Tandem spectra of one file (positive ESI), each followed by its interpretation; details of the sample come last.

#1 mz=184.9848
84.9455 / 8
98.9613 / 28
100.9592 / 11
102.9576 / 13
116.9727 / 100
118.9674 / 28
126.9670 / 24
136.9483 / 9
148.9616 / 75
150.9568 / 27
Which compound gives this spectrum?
Reads as inorganic or metal-containing ion. RT 816 s.

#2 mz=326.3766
70.9955 / 5
123.9667 / 6
173.1174 / 6
186.2214 / 100 = C12H28N+ (C10H20 lost)
187.2269 / 21
326.3758 / 90 = C22H48N+ precursor
Best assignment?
[M]+ of C22H48N; a weak lead is Didecyl-dimethylammonium, CCCCCCCCCC[N+](C)(C)CCCCCCCCCC or something close to it. Class: Organonitrogen compounds. RT 794 s.
Candidates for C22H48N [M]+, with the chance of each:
- 68% Didecyl-dimethylammonium, CCCCCCCCCC[N+](C)(C)CCCCCCCCCC
- 32% something else

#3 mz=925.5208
93.0665 / 6
184.0708 / 6
335.2553 / 6
337.2712 / 100
338.2755 / 31
339.2854 / 27 = C19H40NaO3+
340.2892 / 9
599.4999 / 8
642.1682 / 8
922.0070 / 8
Which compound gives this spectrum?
Tentatively the lipid LPE 16:1 (C21H42NO7P, [2M+Na]+). This ion alone may not settle the call. RT 796 s.

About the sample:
Organism: Mus musculus
MS platform: maXis
Preparation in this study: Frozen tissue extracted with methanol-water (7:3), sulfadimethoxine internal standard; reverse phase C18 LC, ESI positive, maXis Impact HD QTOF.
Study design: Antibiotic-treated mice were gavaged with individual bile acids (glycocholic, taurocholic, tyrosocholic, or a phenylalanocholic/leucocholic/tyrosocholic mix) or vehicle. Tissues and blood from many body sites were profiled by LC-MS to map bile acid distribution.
Sample metadata: treatment: gavage of Tyrosocholic acid; health: healthy; background: antibiotic treated (ampicillin, vancomycin, neomycin, metronidazole); extract: methanol-water (7:3); material: caecum; method: C18 reverse phase, ESI positive, maXis Impact HD
Data set: Antibiotic Mice All Tissue
